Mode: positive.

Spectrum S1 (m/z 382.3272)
118.0849|100 <C5H12NO2+>
95.0837|18 <C7H11+>
121.1006|14 <C9H13+>
135.1162|13 <C10H15+>
93.0689|12 <C7H9+>
81.0697|11 <C6H9+>
107.0859|10 <C8H11+>
109.1001|9 <C8H13+>
136.1189|9
265.2488|8 <C18H33O+>
111.0799|7 <C7H11O+>
149.1339|6 <C11H17+>
119.0913|5
190.9982|5
96.0870|5
97.0999|4 <C7H13+>
111.1208|4
247.2370|3
132.0961|3
288.2008|3
120.0941|3
298.8201|3
Assignment: Tentatively the lipid FA 18:1 amide of norvaline (C23H43NO3, [M+H]+). Retention time: 486 s.

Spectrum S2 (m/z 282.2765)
107.0853|100 <C8H11+>
100.0746|65 <C5H10NO+>
111.0799|64 <C7H11O+>
95.0854|61 <C7H11+>
121.0998|61 <C9H13+>
93.0696|58 <C7H9+>
135.1151|55 <C10H15+>
97.1005|55 <C7H13+>
240.2662|53 <C16H34N+ loss of C2H2O>
97.0648|53 <C6H9O+>
114.0897|51 <C6H12NO+>
109.1001|47 <C8H13+>
149.1311|34 <C11H17+>
241.2678|33
282.2780|32 <precursor>
111.1164|32 <C8H15+>
265.2497|32 <C18H33O+ loss of NH3>
81.0694|28 <C6H9+>
133.1009|22 <C10H13+>
100.1106|22 <C6H14N+>
247.2429|22 <C18H31+ loss of H2O + NH3>
177.1613|20
Assignment: Ion C18H36NO+, likely [M+H]+ of C18H35NO; structure open. Class: Fatty Acyls. Retention time: 474 s.

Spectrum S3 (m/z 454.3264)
120.0792|100 <C8H10N+>
166.0835|41
103.0533|12 <C8H7+>
135.1178|9 <C10H15+>
149.0557|8
454.3202|8
105.0689|7 <C8H9+>
168.0929|6
145.0979|5
163.1129|5 <C11H15O+>
186.9503|5
193.0131|5
205.1901|5
155.0951|5
183.1026|5 <C10H15O3+>
191.1783|5 <C14H23+>
101.9488|4
170.1064|4
339.2803|4
140.0665|4
181.1061|4
148.1113|4
Assignment: Ion C29H44NO3+, likely [M+H]+ of C29H43NO3; structure open. This scan alone may not settle the call. Retention time: 490 s.

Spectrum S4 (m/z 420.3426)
132.0998|100 <C6H14NO2+>
86.0962|58 <C5H12N+>
289.2481|21
133.1005|19
131.0843|19 <C10H11+>
121.0998|19 <C9H13+>
187.1449|18
91.0544|17 <C7H7+>
135.1191|17
271.2369|17
93.0698|17 <C7H9+>
95.0847|16 <C7H11+>
149.1311|14 <C11H17+>
107.0845|13 <C8H11+>
161.1302|12 <C12H17+>
117.0696|11 <C9H9+>
145.0985|11
105.0675|11
147.1152|10 <C11H15+>
205.1922|9 <C15H25+>
175.1429|9
119.0811|8
Assignment: Ion C26H46NO3+, likely [M+H]+ of C26H45NO3; structure open. This scan alone may not settle the call. Retention time: 487 s.

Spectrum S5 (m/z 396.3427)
132.1001|100 <C6H14NO2+>
86.0961|72 <C5H12N+>
121.1009|22 <C9H13+>
109.0991|19 <C8H13+>
95.0842|13 <C7H11+>
135.1175|12 <C10H15+>
149.1305|10 <C11H17+>
265.2500|10 <C18H33O+>
133.1041|7
247.2346|7
123.1138|7
107.0833|6
91.0514|6
93.0728|5
87.0977|4
97.0674|4
137.1298|4
97.0965|3
153.1276|3
111.1140|3
81.0704|3
350.3416|3
Assignment: Tentatively the lipid FA 18:1 amide of leucine (C24H45NO3, [M+H]+). Retention time: 498 s.

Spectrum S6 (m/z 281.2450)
95.0856|100 <C7H11+>
105.0694|75 <C8H9+>
119.0844|66 <C9H11+>
133.0996|54 <C10H13+>
147.1149|49 <C11H15+>
109.1010|46 <C8H13+>
91.0526|43 <C7H7+>
121.1000|33 <C9H13+>
107.0846|32 <C8H11+>
245.2233|31 <C18H29+ loss of 2 H2O>
97.0660|28 <C6H9O+>
123.1174|24 <C9H15+>
149.1293|20
93.0693|18 <C7H9+>
161.1336|18
189.1593|16
81.0740|15
111.0769|15
175.1463|14
137.0938|14 <C9H13O+>
135.1111|12
120.0849|11
Assignment: Composition C18H33O2+; not identified further. This scan alone may not settle the call. Retention time: 477 s.

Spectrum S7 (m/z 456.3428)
120.0789|100 <C8H10N+>
166.0836|40
183.0982|12
121.0805|7
149.0668|6
161.1326|6 <C12H17+>
120.1126|5
118.0639|5 <C8H8N+>
131.0471|4 <C9H7O+>
103.0529|4 <C8H7+>
95.0840|4 <C7H11+>
121.9543|4
79.0545|4
105.0673|4
111.1179|3
187.1535|3
109.0996|3
151.1101|3
84.0784|3
125.0487|3
164.9997|3
135.9277|3
Assignment: Ion C29H46NO3+, likely [M+H]+ of C29H45NO3; structure open. Class: Carboxylic acids and derivatives. Retention time: 506 s.

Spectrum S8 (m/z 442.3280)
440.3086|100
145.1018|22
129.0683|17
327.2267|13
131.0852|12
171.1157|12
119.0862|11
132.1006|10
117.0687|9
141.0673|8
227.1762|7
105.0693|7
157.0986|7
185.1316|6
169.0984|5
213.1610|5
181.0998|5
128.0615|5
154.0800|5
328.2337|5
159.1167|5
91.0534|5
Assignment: Best ion formula, uncertain: C28H44NO3+. Retention time: 473 s.

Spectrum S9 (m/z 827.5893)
150.0565|100 <C5H12NO2S+>
414.2995|35
366.2967|26 <C22H40NO3+>
104.0518|13 <C4H10NS+>
133.0305|13 <C5H9O2S+>
415.3022|10
151.0597|6
367.2993|6
265.2496|5 <C18H33O+>
368.2946|4
152.0546|3
396.2883|3
416.3057|3
Assignment: Best ion formula, uncertain: C46H87N2O6S2+. Another ion of the same compound would help confirm this. Retention time: 482 s.

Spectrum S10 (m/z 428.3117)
120.0797|100 <C8H10N+>
166.0844|32 <C9H12NO2+>
428.3082|12
121.0823|9
149.0574|5 <C9H9O2+>
131.0482|5 <C9H7O+>
103.0536|3
167.0854|3
Assignment: Tentatively the lipid FA 18:2 amide of phenylalanine (C27H41NO3, [M+H]+). Retention time: 477 s.

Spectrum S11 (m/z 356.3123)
118.0856|100 <C5H12NO2+>
337.1999|24
109.0991|21 <C8H13+>
95.0863|16 <C7H11+>
174.9925|8
154.1021|8
158.0765|8
190.9991|8
188.9997|7
180.9861|7
77.0377|7 <C6H5+>
130.9973|7
216.1185|7
152.1484|6
181.0948|6
119.0836|6 <C9H11+>
135.1133|6
170.9783|6
183.9819|6
81.0686|6 <C6H9+>
243.0683|6
102.9143|6
Assignment: Likely N-Palmitoyl valine, CCCCCCCCCCCCCCCC(=O)NC(C(=O)O)C(C)C or a close isomer (C21H41NO3, [M+H]+). Class: Carboxylic acids and derivatives. Retention time: 480 s.
Ranked candidates for C21H41NO3 [M+H]+: N-Palmitoyl valine, CCCCCCCCCCCCCCCC(=O)NC(C(=O)O)C(C)C 23% | none of these 77%

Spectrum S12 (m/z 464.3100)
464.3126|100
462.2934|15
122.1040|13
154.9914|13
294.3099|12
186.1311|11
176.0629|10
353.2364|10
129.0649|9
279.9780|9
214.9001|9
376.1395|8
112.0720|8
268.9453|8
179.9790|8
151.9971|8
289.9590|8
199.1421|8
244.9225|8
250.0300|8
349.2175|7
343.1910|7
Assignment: Best ion formula, uncertain: C28H43NNaO3+. Another ion of the same compound would help confirm this. Retention time: 473 s.

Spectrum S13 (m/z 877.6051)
150.0561|100 <C8H8NO2+>
315.2669|19
416.3139|17
366.2989|14
464.3156|11
133.0299|11 <C8H5O2+>
316.2701|10
104.0514|9
414.2990|9
152.0526|8
370.3054|8
133.1036|8
217.1894|7 <C11H25N2O2+>
204.1884|7
368.2861|6
203.1754|6
297.2472|6 <C15H34N2NaO2+>
247.2350|6 <C13H31N2O2+>
486.2845|6
102.0520|6
466.3277|6
151.1451|5
Assignment: Best ion formula, uncertain: C54H82N2NaO6+. Another ion of the same compound would help confirm this. Retention time: 484 s.

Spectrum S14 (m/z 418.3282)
416.3106|100
132.1003|78 <C6H14NO2+>
203.1777|67 <C15H23+>
133.0997|61 <C10H13+>
86.0960|56 <C5H12N+>
119.0839|53 <C9H11+>
105.0690|48 <C8H9+>
171.1154|46 <C13H15+>
269.2246|45 <C20H29+>
287.2349|44 <C20H31O+>
185.1309|41 <C14H17+>
131.0842|39 <C10H11+>
147.1159|36 <C11H15+>
145.1001|33 <C11H13+>
157.1000|30 <C12H13+>
175.1465|30 <C13H19+>
91.0539|28 <C7H7+>
143.0839|27 <C11H11+>
189.1622|26 <C14H21+>
121.1002|26 <C9H13+>
161.1308|25 <C12H17+>
95.0851|24 <C7H11+>
Assignment: Probably FA 20:4 amide of leucine, C26H43NO3, as [M+H]+. Retention time: 475 s.

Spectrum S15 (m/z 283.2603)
107.0844|100 <C8H11+>
95.0847|65 <C7H11+>
121.0993|63 <C9H13+>
135.1158|61 <C10H15+>
93.0694|53 <C7H9+>
149.1317|47 <C11H17+>
111.0780|43
97.0646|36 <C6H9O+>
109.1013|33 <C8H13+>
125.0950|23 <C8H13O+>
163.1444|19
81.0695|18 <C6H9+>
79.0541|17 <C6H7+>
177.1599|17
139.1107|16 <C9H15O+>
153.1297|16
191.1813|15
97.0995|14 <C7H13+>
110.1046|11
108.0882|10
167.1398|10
205.1943|10 <C15H25+ loss of C3H10O2>
Assignment: Ion C18H35O2+, likely [M+H]+ of C18H34O2; structure open. Class: Fatty Acyls. Retention time: 502 s.

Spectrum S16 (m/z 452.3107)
120.0797|100 <C8H10N+>
452.3103|52 <precursor>
166.0847|32 <C9H12NO2+>
450.2913|18
203.1774|17 <C15H23+>
133.0987|10
147.1130|10
269.2238|10 <C20H29+>
161.1310|9 <C12H17+>
121.0825|8
185.1292|7
188.0660|6
119.0844|6 <C9H11+>
140.0650|6
186.0896|5 <C12H12NO+>
145.1021|5 <C11H13+>
353.2386|5
287.2319|5
187.1458|4 <C14H19+>
105.0736|4
131.0844|4 <C10H11+>
134.1055|4
Assignment: Tentatively the lipid FA 20:4 amide of phenylalanine (C29H41NO3, [M+H]+). This scan alone may not settle the call. Retention time: 479 s.

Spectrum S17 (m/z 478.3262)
120.0794|100 <C8H10N+>
166.0837|29
131.0856|12 <C10H11+>
133.0992|11 <C10H13+>
145.1000|11 <C11H13+>
171.1141|9
119.0835|8 <C9H11+>
103.0540|8 <C8H7+>
117.0690|7 <C9H9+>
105.0702|7 <C8H9+>
183.1172|6 <C14H15+>
121.1001|6 <C9H13+>
211.1442|6
159.1143|5
149.0583|5 <C9H9O2+>
169.0988|5 <C13H13+>
213.1589|5
147.1158|5 <C11H15+>
143.0844|5 <C11H11+>
121.0835|4
229.1906|4
313.2533|4
Assignment: Tentatively the lipid FA 22:5 amide of phenylalanine (C31H43NO3, [M+H]+). Retention time: 490 s.

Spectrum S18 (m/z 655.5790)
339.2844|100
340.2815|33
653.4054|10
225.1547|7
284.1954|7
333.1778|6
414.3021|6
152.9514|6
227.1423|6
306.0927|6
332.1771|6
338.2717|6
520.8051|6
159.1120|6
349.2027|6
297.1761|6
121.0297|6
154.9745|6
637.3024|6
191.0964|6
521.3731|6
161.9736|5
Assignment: Best ion formula, uncertain: C38H80NaO6+. This scan alone may not settle the call. Retention time: 494 s.

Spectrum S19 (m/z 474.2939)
474.2929|100 <precursor>
188.0665|19 <C9H11NNaO2+>
120.0791|8
166.0848|5
327.2328|3 <C22H31O2+>
189.0747|2
191.0366|2
133.0969|2
298.0899|1
145.0972|1
184.0257|1
131.0878|1
161.0942|1
167.0839|1
213.0402|1
197.0561|1 <C11H10NaO2+>
149.0087|1
193.0424|1
223.0970|1
203.1092|1
193.1957|1 <C14H25+>
338.1721|1
Assignment: Probably FA 20:4 amide of phenylalanine, C29H41NO3, as [M+Na]+. Another ion of the same compound would help confirm this. Retention time: 474 s.

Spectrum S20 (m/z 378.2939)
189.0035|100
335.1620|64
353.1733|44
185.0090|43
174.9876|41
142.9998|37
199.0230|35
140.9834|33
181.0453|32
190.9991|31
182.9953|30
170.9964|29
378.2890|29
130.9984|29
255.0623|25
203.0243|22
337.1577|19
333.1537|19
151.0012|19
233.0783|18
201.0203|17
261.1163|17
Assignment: Best ion formula, uncertain: C21H41NNaO3+. Another ion of the same compound would help confirm this. Some main peaks are unassigned, so the spectrum may be mixed. Retention time: 481 s.

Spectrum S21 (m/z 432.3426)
118.0851|100 <C5H12NO2+>
315.2661|44 <C22H35O+>
119.0845|44 <C9H11+>
131.0849|43 <C10H11+>
133.0999|42 <C10H13+>
105.0695|32 <C8H9+>
121.0989|31
147.1142|30
217.1930|29 <C16H25+>
297.2536|28 <C22H33+>
185.1297|27
91.0529|24 <C7H7+>
203.1769|23 <C15H23+>
157.1008|23 <C12H13+>
145.0989|21 <C11H13+>
135.1139|19
231.2074|18 <C17H27+>
93.0689|18 <C7H9+>
95.0843|16 <C7H11+>
159.1118|16
107.0851|15 <C8H11+>
191.1404|15 <C13H19O+>
Assignment: Tentatively the lipid FA 22:4 amide of valine (C27H45NO3, [M+H]+). Retention time: 488 s.

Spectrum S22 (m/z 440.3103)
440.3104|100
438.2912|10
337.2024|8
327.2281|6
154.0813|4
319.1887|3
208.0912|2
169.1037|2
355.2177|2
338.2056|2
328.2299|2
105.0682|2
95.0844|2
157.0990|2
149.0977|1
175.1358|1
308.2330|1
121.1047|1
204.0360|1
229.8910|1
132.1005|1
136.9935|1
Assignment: Best ion formula, uncertain: C26H43NNaO3+. Another ion of the same compound would help confirm this. Retention time: 476 s.

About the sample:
Organism or sample type: Mus musculus
Mass spectrometer: impact
Run details: extract: methanol-water (1:1); health: healthy; method: C18 RP-UHPLC, Bruker Maxis Impact, positive ESI; material: caecum tissue
Title: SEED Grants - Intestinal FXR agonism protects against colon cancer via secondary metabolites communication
Keywords: SEED Grants, Mouse, GNPS, Metabolomics
